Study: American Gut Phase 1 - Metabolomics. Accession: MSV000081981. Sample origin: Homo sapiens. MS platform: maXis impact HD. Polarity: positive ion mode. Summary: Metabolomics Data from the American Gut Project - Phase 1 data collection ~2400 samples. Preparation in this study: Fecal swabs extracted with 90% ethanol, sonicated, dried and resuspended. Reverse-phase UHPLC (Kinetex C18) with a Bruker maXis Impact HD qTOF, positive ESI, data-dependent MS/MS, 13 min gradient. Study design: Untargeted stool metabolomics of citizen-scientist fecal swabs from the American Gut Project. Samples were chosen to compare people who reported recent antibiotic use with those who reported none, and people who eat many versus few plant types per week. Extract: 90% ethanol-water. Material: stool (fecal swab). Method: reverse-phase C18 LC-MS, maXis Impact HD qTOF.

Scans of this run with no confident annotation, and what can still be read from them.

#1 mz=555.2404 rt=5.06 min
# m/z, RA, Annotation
555.242, 999, precursor
171.137, 467, C10H19O2+
553.260, 301, 
173.132, 283, C13H17+
493.245, 122, 
495.217, 119, C23H36NaO10+ loss of C2H4O2
177.113, 87, 
435.195, 74, 
172.142, 71, 
541.358, 70, 
289.153, 66, 
174.135, 60, 
496.225, 55, C23H37NaO10+•
117.068, 55, 
Best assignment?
Best ion formula, uncertain: C25H40NaO12+. This scan alone may not settle the call. Confidence 0.72.

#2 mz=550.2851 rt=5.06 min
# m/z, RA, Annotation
173.132, 999, C13H17+
473.244, 440, 
233.149, 278, 
231.174, 234, C16H23O+
117.069, 136, C9H9+
131.082, 115, 
145.102, 100, C11H13+
471.256, 81, C24H39O9+ loss of CH5NO3
174.133, 80, 
171.136, 71, 
493.241, 70, 
491.223, 68, 
411.239, 65, C22H35O7+ loss of C3H9NO5
413.220, 64, 
Identity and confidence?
Best ion formula, uncertain: C25H44NO12+. This scan alone may not settle the call. Confidence 0.88.

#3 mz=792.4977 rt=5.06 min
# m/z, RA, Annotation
171.137, 999, C10H19O2+
792.497, 858, precursor
133.085, 165, C6H13O3+
241.181, 110, C14H25O3+
215.163, 100, C12H23O3+
131.072, 91, 
617.296, 88, 
89.061, 79, 
161.138, 74, 
790.517, 72, 
103.036, 71, 
265.164, 68, C12H25O6+
728.132, 66, 
739.465, 65, 
What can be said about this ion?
C36H74NO17+; most likely C36H70O17 as [M+NH4]+. No structure assigned. Class: Carboxylic acids and derivatives. This scan alone may not settle the call. Confidence 0.86.

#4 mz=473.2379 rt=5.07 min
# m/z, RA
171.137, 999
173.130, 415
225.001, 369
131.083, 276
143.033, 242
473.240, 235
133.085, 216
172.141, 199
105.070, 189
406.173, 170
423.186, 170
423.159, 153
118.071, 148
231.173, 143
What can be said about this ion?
Best ion formula, uncertain: C23H37O10+. This scan alone may not settle the call. Much of the strong signal is not assigned to this ion.

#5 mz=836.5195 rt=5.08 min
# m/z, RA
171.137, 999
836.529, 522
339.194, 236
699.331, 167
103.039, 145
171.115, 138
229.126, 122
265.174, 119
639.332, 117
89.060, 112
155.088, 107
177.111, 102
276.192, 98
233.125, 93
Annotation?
By mass alone: 103.039 C4H7O3+, 89.060 C4H9O2+. Formula: undetermined. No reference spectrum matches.

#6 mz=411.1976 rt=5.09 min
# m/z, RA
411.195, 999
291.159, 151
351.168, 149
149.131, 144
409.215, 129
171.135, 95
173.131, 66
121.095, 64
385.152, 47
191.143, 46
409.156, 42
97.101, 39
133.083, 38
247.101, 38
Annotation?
By mass alone: 97.101 C7H13+. Formula: undetermined. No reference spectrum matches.

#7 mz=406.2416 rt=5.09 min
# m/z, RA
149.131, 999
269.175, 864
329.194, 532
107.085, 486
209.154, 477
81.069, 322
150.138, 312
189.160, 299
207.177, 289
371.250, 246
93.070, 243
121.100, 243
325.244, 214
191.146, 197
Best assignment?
Best ion formula, uncertain: C19H36NO8+. This scan alone may not settle the call.

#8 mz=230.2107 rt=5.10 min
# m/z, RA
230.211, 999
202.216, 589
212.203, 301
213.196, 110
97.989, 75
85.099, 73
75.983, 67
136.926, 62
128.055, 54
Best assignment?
Ion formula C13H28NO2+; adduct and structure open. This scan alone may not settle the call.

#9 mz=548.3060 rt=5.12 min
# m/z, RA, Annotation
173.132, 999, C13H17+
471.264, 746, 
231.175, 619, C16H23O+
411.237, 599, C22H35O7+ loss of C4H11NO4
233.155, 511, 
473.239, 429, C23H37O10+ loss of C3H9NO
131.086, 266, C10H11+
213.163, 260, C16H21+
98.981, 258, 
472.260, 246, 
351.216, 213, C20H31O5+ loss of C6H15NO6
157.102, 211, 
291.191, 209, 
121.102, 206, 
Best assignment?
Best ion formula, uncertain: C26H46NO11+. This scan alone may not settle the call. Confidence 0.73.

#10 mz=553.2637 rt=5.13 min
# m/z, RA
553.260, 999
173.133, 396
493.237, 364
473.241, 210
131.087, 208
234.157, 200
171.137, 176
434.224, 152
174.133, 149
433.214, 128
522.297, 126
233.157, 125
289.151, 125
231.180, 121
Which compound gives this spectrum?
Ion formula C26H42NaO11+; adduct and structure open. This scan alone may not settle the call.

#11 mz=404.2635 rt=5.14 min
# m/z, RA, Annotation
149.133, 999, 
327.215, 719, C18H31O5+ loss of C2H7NO2
189.162, 501, C14H21+
207.174, 500, C14H23O+ loss of C6H15NO6
269.176, 312, C18H23NO+•
267.201, 237, 
209.152, 185, 
121.101, 168, C9H13+
329.194, 164, C17H29O6+ loss of C3H9NO
133.098, 162, 
107.083, 148, 
147.117, 128, C11H15+
90.053, 87, 
270.182, 87, 
Annotation?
Ion formula C20H38NO7+; adduct and structure open. Confidence 0.99.

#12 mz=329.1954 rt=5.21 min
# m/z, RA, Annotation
149.131, 999, C11H17+ loss of C6H12O6
107.084, 127, C8H11+
150.135, 121, 
79.054, 90, C6H7+
121.100, 83, C9H13+
93.066, 65, 
167.142, 58, C11H19O+ loss of C6H10O5
189.159, 55, 
209.152, 47, 
85.063, 45, 
329.193, 37, precursor
122.103, 37, 
135.120, 35, 
109.101, 32, 
Identity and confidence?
Ion formula C17H29O6+; adduct and structure open. This scan alone may not settle the call. Confidence 0.91.

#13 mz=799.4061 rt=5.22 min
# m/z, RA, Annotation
411.200, 999, 
412.203, 197, 
149.132, 116, C11H17+
409.220, 105, 
351.181, 103, C19H27O6+
796.506, 100, 
703.432, 98, 
796.418, 95, 
797.521, 94, 
797.430, 86, 
797.321, 80, 
205.159, 70, C14H21O+
410.217, 70, 
400.696, 67, 
Best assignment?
C38H64NaO16+; most likely C19H32O8 as [2M+Na]+. No structure assigned. Class: Carboxylic acids and derivatives. This ion alone may not settle the call. Confidence 0.88.

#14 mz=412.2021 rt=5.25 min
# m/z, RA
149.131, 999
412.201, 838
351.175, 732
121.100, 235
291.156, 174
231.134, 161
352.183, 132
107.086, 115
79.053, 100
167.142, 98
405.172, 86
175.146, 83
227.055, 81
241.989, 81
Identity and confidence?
Best ion formula, uncertain: C19H32NaO8+. The selected precursor is its M+1 isotope peak.

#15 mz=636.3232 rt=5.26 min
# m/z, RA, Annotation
199.147, 999, C15H19+
559.278, 978, 
257.188, 413, 
560.280, 338, 
259.169, 273, C17H23O2+
636.326, 256, precursor
200.152, 246, 
119.085, 228, C9H11+
143.084, 225, C11H11+
319.188, 220, C19H27O4+
129.070, 197, C10H9+
557.299, 189, 
558.297, 170, 
579.277, 156, 
What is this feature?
Best ion formula, uncertain: C29H50NO14+. This ion alone may not settle the call. Confidence 0.63.

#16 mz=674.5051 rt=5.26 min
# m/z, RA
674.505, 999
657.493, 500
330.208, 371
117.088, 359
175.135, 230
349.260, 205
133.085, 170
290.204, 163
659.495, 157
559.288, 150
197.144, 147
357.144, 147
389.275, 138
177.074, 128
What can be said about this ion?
Best ion formula, uncertain: C33H72NO12+. This scan alone may not settle the call.

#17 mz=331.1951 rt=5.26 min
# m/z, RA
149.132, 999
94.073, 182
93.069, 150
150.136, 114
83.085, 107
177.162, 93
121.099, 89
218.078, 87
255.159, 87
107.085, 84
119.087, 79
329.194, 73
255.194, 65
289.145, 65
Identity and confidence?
By mass alone: 149.132 C11H17+, 107.085 C8H11+, 83.085 C6H11+. Formula: undetermined. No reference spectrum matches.

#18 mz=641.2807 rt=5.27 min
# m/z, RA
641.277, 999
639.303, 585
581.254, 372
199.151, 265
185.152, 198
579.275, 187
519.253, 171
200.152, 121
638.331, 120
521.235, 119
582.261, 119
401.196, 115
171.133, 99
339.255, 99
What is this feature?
Best ion formula, uncertain: C29H46NaO14+. This scan alone may not settle the call.

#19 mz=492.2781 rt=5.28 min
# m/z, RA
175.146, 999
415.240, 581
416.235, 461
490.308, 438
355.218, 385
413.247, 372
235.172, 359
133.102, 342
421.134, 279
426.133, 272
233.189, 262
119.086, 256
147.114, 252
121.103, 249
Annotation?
Ion formula C23H42NO10+; adduct and structure open. This scan alone may not settle the call.

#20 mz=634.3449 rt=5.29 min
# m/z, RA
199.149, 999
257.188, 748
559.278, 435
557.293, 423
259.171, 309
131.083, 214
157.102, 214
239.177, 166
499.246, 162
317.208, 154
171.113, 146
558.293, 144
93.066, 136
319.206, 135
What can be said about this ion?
Best ion formula, uncertain: C30H52NO13+. This ion alone may not settle the call.

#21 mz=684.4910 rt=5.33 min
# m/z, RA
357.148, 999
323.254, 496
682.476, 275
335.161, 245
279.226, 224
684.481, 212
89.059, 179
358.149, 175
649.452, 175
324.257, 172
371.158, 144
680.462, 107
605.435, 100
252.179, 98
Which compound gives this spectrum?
Precursor loses H2O + NH3 to 649.452. By mass alone: 89.059 C4H9O2+. Formula: undetermined. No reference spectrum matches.

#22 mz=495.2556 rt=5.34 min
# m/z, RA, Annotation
495.257, 999, precursor
175.147, 431, C13H19+
355.213, 251, C19H31O6+ loss of C5H9NaO3
176.149, 213, 
415.233, 186, C21H35O8+ loss of C3H5NaO
235.173, 174, 
435.234, 165, C22H36NaO7+ loss of C2H4O2
295.189, 136, 
375.220, 120, 
493.237, 118, 
437.213, 108, C21H34NaO8+ loss of C3H6O
133.101, 99, C10H13+
147.115, 99, 
119.082, 92, 
Which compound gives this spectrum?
Best ion formula, uncertain: C24H40NaO9+. This scan alone may not settle the call. Confidence 0.80.

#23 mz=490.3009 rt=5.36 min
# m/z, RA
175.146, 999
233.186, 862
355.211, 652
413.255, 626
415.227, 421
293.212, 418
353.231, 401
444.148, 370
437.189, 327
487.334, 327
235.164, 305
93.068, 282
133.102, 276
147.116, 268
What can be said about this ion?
Best ion formula, uncertain: C24H44NO9+. This scan alone may not settle the call. Much of the strong signal is not assigned to this ion.

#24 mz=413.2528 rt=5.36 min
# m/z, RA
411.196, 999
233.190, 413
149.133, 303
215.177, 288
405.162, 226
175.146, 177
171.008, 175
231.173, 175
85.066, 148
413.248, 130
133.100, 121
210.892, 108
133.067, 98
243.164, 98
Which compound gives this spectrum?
Best ion formula, uncertain: C22H37O7+.

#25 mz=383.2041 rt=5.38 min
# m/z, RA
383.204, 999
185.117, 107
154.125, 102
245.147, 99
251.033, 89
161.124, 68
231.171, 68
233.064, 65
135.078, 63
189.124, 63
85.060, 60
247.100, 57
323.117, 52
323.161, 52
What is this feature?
Best ion formula, uncertain: C18H32NaO7+. This scan alone may not settle the call.

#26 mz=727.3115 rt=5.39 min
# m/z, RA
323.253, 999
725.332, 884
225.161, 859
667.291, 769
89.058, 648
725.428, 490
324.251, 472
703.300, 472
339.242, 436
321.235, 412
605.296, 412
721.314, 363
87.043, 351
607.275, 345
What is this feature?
Best ion formula, uncertain: C33H52NaO16+. This scan alone may not settle the call.

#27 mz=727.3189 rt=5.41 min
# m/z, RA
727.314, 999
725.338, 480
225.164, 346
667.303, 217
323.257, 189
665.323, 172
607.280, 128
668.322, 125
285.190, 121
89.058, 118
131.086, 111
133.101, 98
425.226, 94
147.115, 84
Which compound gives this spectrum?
Best ion formula, uncertain: C33H52NaO16+. This scan alone may not settle the call.

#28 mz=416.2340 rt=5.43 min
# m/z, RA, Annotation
175.148, 999, C13H19+
176.152, 230, 
133.101, 113, C10H13+
119.087, 108, 
416.232, 72, precursor
105.072, 60, C5H13S+
91.053, 55, 
111.080, 49, C7H11O+
81.070, 43, C6H9+
131.083, 41, 
297.206, 38, 
135.115, 36, 
383.330, 34, 
236.168, 33, 
Best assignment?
C23H34N3O2S+; most likely C23H33N3O2S as [M+H]+. No structure assigned. Confidence 0.74.
Possible structures for C23H33N3O2S [M+H]+ (probability): Cc1cc(C(C)(C)C)cc(C)c1CN1CCN(c2ccc(S(N)(=O)=O)cc2)CC1, p=53%; something else, p=47%

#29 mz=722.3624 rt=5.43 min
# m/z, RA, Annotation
225.164, 999, C17H21+
285.185, 642, C19H25O2+
226.169, 286, 
283.203, 282, 
645.317, 269, 
665.332, 250, 
722.354, 246, precursor
646.312, 224, 
644.325, 201, C31H50NO13+ loss of C2H6O3
183.117, 190, C14H15+
343.225, 182, C22H31O3+
143.084, 178, 
371.156, 174, C14H27O11+
403.250, 163, 
Which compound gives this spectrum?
Best ion formula, uncertain: C33H56NO16+. This ion alone may not settle the call. Confidence 0.57.
